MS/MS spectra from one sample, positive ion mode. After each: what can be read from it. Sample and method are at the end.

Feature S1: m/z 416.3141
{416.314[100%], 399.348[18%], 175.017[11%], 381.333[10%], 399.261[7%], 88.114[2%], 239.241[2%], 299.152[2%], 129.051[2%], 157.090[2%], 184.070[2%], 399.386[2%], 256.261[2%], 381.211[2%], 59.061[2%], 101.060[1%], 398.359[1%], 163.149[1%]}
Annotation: Fragments with one fitting formula: 163.149 C12H19+, 59.061 C2H7N2+. No confident formula. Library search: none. tR 219 s.

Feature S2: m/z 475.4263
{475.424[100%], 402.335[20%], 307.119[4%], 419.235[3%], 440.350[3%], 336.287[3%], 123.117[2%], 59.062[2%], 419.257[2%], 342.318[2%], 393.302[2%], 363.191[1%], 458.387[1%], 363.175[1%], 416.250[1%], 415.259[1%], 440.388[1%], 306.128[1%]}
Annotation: Tentative composition C30H55N2O2+. Confidence 0.56. tR 223 s.
Peak formulas, by exact mass: 123.117: C9H15+ | 336.287: C21H38NO2+ | 402.335: C26H44NO2+ | 440.388: C30H50NO+ | 475.424: C30H55N2O2+ precursor

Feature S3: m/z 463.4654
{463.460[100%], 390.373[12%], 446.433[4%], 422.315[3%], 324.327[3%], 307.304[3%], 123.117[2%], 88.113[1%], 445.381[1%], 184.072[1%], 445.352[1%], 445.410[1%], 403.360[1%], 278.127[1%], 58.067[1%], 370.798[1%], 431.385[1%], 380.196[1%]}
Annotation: Fragments with one fitting formula: 123.117 C9H15+, 88.113 C5H14N+. Candidate ion formulas, none certain: C30H59N2O+ 0.13. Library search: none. tR 237 s.

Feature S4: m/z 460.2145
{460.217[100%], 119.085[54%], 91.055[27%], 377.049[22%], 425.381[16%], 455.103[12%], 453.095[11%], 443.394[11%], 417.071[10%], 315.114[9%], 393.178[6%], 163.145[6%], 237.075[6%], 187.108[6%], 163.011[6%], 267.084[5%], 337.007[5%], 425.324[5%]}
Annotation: Fragments with one fitting formula: 119.085 C9H11+, 91.055 C7H7+. Commonly read as 91.055 (benzyl or tropylium), though other structures fit. No confident formula. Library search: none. tR 239 s.

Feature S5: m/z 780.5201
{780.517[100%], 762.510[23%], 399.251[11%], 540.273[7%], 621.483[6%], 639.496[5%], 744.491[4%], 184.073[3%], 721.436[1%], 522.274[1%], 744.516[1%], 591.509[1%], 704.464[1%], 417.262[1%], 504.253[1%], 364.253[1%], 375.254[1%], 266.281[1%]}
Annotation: Tentative composition C43H75NO9P+. Confidence 0.67. tR 240 s.
Peak formulas, by exact mass: 184.073: C5H15NO4P+ | 540.273: C27H43NO8P+ | 704.464: C40H67NO7P+ | 744.491: C43H71NO7P+ | 762.510: C43H73NO8P+ | 780.517: C43H75NO9P+ precursor

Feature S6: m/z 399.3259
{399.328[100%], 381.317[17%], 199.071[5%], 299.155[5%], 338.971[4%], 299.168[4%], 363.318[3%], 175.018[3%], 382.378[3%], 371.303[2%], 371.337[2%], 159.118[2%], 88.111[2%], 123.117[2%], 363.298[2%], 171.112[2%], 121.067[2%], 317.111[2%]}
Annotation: The ion is C27H43O2+. tR 253 s.

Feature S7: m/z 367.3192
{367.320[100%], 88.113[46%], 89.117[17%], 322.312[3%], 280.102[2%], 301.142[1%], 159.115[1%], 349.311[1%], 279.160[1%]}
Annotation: The ion is C21H44NaO3+. Another ion of the same compound would help confirm this. tR 260 s.

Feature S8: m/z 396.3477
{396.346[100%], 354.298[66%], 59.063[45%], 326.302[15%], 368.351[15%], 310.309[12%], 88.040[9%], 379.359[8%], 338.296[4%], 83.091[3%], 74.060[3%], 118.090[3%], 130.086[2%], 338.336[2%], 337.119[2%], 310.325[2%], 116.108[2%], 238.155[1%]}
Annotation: Tentative composition C24H46NO3+. Confidence 0.70. tR 265 s.
Peak formulas, by exact mass: 74.060: C3H8NO+ | 88.040: C3H6NO2+ | 310.309: C20H40NO+ | 354.298: C21H40NO3+ | 368.351: C23H46NO2+ | 396.346: C24H46NO3+ precursor

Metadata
Organism or sample type: Mus musculus
Sample metadata: method: QTOF positive mode; material: macrophages; genotype: RAGE knockout
Project: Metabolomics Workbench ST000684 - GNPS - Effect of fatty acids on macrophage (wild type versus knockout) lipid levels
